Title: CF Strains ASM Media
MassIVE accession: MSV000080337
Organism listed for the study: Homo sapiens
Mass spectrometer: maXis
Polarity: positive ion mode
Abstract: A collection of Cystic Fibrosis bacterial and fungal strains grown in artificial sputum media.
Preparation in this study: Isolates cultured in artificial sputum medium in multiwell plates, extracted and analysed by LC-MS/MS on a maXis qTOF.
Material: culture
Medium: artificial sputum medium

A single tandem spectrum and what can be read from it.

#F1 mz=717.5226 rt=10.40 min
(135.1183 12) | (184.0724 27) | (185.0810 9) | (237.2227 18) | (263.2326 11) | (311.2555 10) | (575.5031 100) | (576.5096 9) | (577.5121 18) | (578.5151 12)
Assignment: Best ion formula, uncertain: C39H75NO8P+. What was isolated is the M+1 isotope of that ion. (p = 0.58)
